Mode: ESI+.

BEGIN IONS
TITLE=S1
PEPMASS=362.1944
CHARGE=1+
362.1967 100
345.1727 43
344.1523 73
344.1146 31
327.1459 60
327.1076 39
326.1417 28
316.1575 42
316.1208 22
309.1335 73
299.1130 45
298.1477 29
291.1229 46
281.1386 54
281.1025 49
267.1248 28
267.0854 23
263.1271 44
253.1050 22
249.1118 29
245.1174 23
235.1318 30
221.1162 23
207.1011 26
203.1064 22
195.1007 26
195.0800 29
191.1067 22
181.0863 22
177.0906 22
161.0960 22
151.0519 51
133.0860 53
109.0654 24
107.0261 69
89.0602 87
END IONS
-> Ion formula C14H33ClNO7+; adduct and structure open. A better scan would help confirm this. Eluted at 289 s.

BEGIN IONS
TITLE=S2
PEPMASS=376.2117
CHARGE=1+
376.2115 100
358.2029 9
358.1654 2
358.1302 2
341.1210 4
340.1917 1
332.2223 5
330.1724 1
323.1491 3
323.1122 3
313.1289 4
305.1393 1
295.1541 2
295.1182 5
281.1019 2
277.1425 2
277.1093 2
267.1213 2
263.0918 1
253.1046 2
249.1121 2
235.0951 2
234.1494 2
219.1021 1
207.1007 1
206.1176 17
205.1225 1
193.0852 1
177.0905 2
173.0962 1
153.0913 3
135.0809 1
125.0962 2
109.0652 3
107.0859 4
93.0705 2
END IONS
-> C21H30NO5+; most likely C21H29NO5 as [M+H]+. No structure assigned. Eluted at 301 s.
Assigned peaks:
m/z 93.0705 C7H9+
m/z 107.0859 C8H11+
m/z 109.0652 C7H9O+
m/z 125.0962 C8H13O+
m/z 135.0809 C9H11O+
m/z 153.0913 C9H13O2+
m/z 173.0962 C12H13O+
m/z 177.0905 C11H13O2+
m/z 205.1225 C13H17O2+
m/z 206.1176 C12H16NO2+
m/z 219.1021 C13H15O3+
m/z 234.1494 C14H20NO2+
m/z 249.1121 C14H17O4+
m/z 263.0918 C14H15O5+
m/z 295.1541 C16H23O5+
m/z 305.1393 C17H21O5+
m/z 332.2223 C20H30NO3+
m/z 340.1917 C21H26NO3+
m/z 358.2029 C21H28NO4+
m/z 376.2115 C21H30NO5+ precursor

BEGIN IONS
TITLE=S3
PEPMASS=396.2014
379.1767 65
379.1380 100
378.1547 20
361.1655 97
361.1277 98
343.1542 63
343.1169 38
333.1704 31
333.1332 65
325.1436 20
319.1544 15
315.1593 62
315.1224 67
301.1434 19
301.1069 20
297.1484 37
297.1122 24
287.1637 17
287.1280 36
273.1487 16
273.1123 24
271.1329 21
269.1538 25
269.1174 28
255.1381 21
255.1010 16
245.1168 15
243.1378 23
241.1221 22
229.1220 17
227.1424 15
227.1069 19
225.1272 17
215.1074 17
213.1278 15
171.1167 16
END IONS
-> C20H30NO7+; most likely C20H26O7 as [M+NH4]+. No structure assigned. Eluted at 319 s.
Assigned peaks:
m/z 171.1167 C13H15+
m/z 213.1278 C15H17O+
m/z 215.1074 C14H15O2+
m/z 229.1220 C15H17O2+
m/z 243.1378 C16H19O2+
m/z 255.1381 C17H19O2+
m/z 269.1174 C17H17O3+
m/z 269.1538 C18H21O2+
m/z 271.1329 C17H19O3+
m/z 273.1487 C17H21O3+
m/z 287.1280 C17H19O4+
m/z 297.1122 C18H17O4+
m/z 297.1484 C19H21O3+
m/z 301.1069 C17H17O5+
m/z 301.1434 C18H21O4+
m/z 315.1593 C19H23O4+
m/z 319.1544 C18H23O5+
m/z 325.1436 C20H21O4+
m/z 333.1332 C18H21O6+
m/z 333.1704 C19H25O5+
m/z 343.1542 C20H23O5+
m/z 361.1655 C20H25O6+
m/z 379.1767 C20H27O7+

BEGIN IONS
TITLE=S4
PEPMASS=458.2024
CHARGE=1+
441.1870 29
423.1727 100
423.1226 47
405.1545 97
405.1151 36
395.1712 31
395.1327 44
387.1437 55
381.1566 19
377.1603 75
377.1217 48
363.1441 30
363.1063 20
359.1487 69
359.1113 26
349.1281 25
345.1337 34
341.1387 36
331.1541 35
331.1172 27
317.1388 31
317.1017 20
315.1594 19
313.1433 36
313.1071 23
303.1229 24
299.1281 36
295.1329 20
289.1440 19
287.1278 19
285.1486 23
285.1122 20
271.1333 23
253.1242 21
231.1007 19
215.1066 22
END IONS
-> C21H32NO10+; most likely C21H28O10 as [M+NH4]+. No structure assigned. Eluted at 282 s.
Assigned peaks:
m/z 215.1066 C14H15O2+
m/z 285.1486 C18H21O3+
m/z 289.1440 C17H21O4+
m/z 295.1329 C19H19O3+
m/z 299.1281 C18H19O4+
m/z 313.1071 C18H17O5+
m/z 313.1433 C19H21O4+
m/z 315.1594 C19H23O4+
m/z 317.1388 C18H21O5+
m/z 331.1541 C19H23O5+
m/z 341.1387 C20H21O5+
m/z 345.1337 C19H21O6+
m/z 349.1281 C18H21O7+
m/z 359.1487 C20H23O6+
m/z 363.1441 C19H23O7+
m/z 377.1603 C20H25O7+
m/z 381.1566 C19H25O8+
m/z 387.1437 C21H23O7+
m/z 395.1712 C20H27O8+
m/z 405.1545 C21H25O8+

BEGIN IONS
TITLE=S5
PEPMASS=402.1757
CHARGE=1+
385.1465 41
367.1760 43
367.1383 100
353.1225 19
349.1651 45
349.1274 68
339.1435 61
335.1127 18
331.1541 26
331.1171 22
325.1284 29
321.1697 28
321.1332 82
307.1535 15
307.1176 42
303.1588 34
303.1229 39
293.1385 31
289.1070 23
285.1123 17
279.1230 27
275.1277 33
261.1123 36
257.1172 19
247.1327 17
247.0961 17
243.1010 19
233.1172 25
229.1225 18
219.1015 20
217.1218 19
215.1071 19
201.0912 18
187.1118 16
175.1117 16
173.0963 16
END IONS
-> C18H28NO9+; most likely C18H24O9 as [M+NH4]+. No structure assigned. Eluted at 315 s.
Assigned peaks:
m/z 173.0963 C12H13O+
m/z 175.1117 C12H15O+
m/z 187.1118 C13H15O+
m/z 201.0912 C13H13O2+
m/z 215.1071 C14H15O2+
m/z 219.1015 C13H15O3+
m/z 229.1225 C15H17O2+
m/z 233.1172 C14H17O3+
m/z 247.1327 C15H19O3+
m/z 257.1172 C16H17O3+
m/z 261.1123 C15H17O4+
m/z 275.1277 C16H19O4+
m/z 279.1230 C15H19O5+
m/z 285.1123 C17H17O4+
m/z 289.1070 C16H17O5+
m/z 293.1385 C16H21O5+
m/z 303.1229 C17H19O5+
m/z 307.1176 C16H19O6+
m/z 321.1332 C17H21O6+
m/z 325.1284 C16H21O7+
m/z 335.1127 C17H19O7+

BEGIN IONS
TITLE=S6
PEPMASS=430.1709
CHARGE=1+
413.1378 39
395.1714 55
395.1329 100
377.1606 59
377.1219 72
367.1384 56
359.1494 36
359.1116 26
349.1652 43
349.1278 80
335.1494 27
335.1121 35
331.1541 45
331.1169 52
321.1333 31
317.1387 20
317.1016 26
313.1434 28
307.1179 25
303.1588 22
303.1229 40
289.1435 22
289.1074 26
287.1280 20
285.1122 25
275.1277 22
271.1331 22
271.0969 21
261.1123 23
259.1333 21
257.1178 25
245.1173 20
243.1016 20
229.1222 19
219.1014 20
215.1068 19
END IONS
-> C19H28NO10+; most likely C19H24O10 as [M+NH4]+. No structure assigned. Eluted at 287 s.

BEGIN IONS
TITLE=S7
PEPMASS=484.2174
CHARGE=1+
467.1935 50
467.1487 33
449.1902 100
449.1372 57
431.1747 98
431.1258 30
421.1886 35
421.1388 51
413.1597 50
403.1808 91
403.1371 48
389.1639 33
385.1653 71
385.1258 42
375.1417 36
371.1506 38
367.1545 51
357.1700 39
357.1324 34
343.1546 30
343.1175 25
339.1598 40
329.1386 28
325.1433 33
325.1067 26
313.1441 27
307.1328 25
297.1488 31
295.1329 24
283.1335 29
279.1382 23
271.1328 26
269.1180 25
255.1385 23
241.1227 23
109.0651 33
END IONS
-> Ion formula C23H34NO10+; adduct and structure open. Eluted at 309 s.

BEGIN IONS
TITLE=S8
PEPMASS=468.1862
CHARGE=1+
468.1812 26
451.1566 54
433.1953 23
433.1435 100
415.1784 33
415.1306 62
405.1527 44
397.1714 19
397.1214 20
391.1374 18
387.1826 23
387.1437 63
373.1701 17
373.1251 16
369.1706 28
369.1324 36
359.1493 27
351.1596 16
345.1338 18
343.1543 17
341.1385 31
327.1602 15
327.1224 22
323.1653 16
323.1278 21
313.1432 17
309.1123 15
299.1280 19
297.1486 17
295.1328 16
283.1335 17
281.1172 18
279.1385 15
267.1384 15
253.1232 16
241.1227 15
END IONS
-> C22H30NO10+; most likely C22H26O10 as [M+NH4]+. No structure assigned. Eluted at 296 s.

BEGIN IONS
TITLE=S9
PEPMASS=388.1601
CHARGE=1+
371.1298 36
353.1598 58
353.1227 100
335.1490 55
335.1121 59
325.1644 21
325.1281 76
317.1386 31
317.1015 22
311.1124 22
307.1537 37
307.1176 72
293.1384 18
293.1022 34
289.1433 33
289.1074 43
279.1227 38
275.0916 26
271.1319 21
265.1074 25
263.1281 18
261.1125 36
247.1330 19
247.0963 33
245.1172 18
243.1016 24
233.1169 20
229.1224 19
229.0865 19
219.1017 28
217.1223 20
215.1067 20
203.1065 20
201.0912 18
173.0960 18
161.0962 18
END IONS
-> C17H26NO9+; most likely C17H22O9 as [M+NH4]+. No structure assigned. Eluted at 277 s.
Assigned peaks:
m/z 161.0962 C11H13O+
m/z 173.0960 C12H13O+
m/z 201.0912 C13H13O2+
m/z 203.1065 C13H15O2+
m/z 215.1067 C14H15O2+
m/z 217.1223 C14H17O2+
m/z 219.1017 C13H15O3+
m/z 229.0865 C14H13O3+
m/z 229.1224 C15H17O2+
m/z 233.1169 C14H17O3+
m/z 243.1016 C15H15O3+
m/z 245.1172 C15H17O3+
m/z 247.0963 C14H15O4+
m/z 247.1330 C15H19O3+
m/z 261.1125 C15H17O4+
m/z 263.1281 C15H19O4+
m/z 265.1074 C14H17O5+
m/z 275.0916 C15H15O5+
m/z 279.1227 C15H19O5+
m/z 289.1074 C16H17O5+
m/z 293.1022 C15H17O6+
m/z 293.1384 C16H21O5+
m/z 307.1176 C16H19O6+
m/z 311.1124 C15H19O7+
m/z 325.1281 C16H21O7+

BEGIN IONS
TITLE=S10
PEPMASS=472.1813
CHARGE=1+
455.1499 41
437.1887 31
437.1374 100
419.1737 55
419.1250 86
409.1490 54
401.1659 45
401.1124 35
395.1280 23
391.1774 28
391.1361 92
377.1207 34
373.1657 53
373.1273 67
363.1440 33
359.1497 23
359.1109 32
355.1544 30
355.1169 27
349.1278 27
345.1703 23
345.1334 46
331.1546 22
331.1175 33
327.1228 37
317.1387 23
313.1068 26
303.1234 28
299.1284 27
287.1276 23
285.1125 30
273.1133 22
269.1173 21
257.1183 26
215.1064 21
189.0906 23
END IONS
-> C21H30NO11+; most likely C21H26O11 as [M+NH4]+. No structure assigned. Eluted at 271 s.

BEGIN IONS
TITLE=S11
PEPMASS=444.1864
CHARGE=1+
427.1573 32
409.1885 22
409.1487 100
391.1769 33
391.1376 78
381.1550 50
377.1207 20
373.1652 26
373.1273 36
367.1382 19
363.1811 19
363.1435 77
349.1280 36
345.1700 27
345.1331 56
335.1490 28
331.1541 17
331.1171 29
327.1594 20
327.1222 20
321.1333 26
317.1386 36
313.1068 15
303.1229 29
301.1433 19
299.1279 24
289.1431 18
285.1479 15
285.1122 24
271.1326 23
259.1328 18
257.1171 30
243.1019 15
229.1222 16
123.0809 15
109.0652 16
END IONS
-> C20H30NO10+; most likely C20H26O10 as [M+NH4]+. No structure assigned. Eluted at 307 s.

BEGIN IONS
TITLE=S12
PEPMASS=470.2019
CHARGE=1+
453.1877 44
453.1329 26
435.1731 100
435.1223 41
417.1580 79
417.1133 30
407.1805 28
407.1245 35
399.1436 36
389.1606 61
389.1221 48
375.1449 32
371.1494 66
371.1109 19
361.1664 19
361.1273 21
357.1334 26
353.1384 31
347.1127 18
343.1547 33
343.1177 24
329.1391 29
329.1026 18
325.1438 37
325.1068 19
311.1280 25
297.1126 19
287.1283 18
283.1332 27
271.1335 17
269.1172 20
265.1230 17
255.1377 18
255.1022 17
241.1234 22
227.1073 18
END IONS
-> Ion formula C22H32NO10+; adduct and structure open. Eluted at 273 s.
Assigned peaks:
m/z 227.1073 C15H15O2+
m/z 241.1234 C16H17O2+
m/z 255.1022 C16H15O3+
m/z 255.1377 C17H19O2+
m/z 271.1335 C17H19O3+
m/z 287.1283 C17H19O4+
m/z 311.1280 C19H19O4+
m/z 325.1068 C19H17O5+
m/z 325.1438 C20H21O4+
m/z 329.1391 C19H21O5+
m/z 343.1177 C19H19O6+
m/z 343.1547 C20H23O5+
m/z 353.1384 C21H21O5+
m/z 357.1334 C20H21O6+
m/z 361.1664 C20H25O6+
m/z 371.1494 C21H23O6+
m/z 375.1449 C20H23O7+
m/z 389.1606 C21H25O7+
m/z 399.1436 C22H23O7+
m/z 407.1805 C17H29NO10+•

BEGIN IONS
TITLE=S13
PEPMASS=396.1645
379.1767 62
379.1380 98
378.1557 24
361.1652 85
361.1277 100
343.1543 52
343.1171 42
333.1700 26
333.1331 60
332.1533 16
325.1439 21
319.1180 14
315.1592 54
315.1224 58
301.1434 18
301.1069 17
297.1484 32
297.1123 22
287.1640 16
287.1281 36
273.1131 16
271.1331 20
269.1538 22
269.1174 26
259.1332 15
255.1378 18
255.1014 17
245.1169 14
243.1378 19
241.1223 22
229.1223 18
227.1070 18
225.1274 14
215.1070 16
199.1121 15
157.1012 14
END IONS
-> Ion formula C19H26NO8+; adduct and structure open. Eluted at 308 s.

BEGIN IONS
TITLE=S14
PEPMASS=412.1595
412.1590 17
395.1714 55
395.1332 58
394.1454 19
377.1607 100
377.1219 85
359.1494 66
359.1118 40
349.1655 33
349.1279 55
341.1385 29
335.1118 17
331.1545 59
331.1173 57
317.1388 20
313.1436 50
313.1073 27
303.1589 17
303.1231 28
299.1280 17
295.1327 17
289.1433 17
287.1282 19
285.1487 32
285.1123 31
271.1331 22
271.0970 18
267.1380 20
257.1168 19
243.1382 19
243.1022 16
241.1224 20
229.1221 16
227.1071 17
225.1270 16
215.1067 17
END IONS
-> C19H26NO9+; most likely C19H22O9 as [M+NH4]+. No structure assigned. Eluted at 280 s.

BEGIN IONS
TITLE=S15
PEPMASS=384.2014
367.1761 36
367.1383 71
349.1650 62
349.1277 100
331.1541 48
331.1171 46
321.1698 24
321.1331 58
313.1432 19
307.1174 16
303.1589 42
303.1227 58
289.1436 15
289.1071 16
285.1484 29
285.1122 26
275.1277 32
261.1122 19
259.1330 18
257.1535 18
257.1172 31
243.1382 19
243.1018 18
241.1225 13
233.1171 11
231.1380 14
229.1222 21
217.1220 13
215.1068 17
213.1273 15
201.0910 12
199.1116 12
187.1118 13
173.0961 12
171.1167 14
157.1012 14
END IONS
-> C19H30NO7+; most likely C19H26O7 as [M+NH4]+. No structure assigned. Eluted at 313 s.
Assigned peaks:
m/z 157.1012 C12H13+
m/z 171.1167 C13H15+
m/z 173.0961 C12H13O+
m/z 187.1118 C13H15O+
m/z 199.1116 C14H15O+
m/z 201.0910 C13H13O2+
m/z 217.1220 C14H17O2+
m/z 231.1380 C15H19O2+
m/z 233.1171 C14H17O3+
m/z 241.1225 C16H17O2+
m/z 243.1382 C16H19O2+
m/z 257.1172 C16H17O3+
m/z 257.1535 C17H21O2+
m/z 259.1330 C16H19O3+
m/z 275.1277 C16H19O4+
m/z 285.1122 C17H17O4+
m/z 285.1484 C18H21O3+
m/z 289.1071 C16H17O5+
m/z 289.1436 C17H21O4+
m/z 303.1227 C17H19O5+
m/z 303.1589 C18H23O4+
m/z 307.1174 C16H19O6+
m/z 313.1432 C19H21O4+
m/z 321.1331 C17H21O6+
m/z 321.1698 C18H25O5+
m/z 331.1541 C19H23O5+
m/z 349.1650 C19H25O6+
m/z 367.1761 C19H27O7+

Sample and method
Source given for the study: environmental samples
MS platform: Q Exactive
Preparation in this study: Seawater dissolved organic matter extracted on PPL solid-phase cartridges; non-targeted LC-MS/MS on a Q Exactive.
Extract: PPL solid-phase extraction
Material: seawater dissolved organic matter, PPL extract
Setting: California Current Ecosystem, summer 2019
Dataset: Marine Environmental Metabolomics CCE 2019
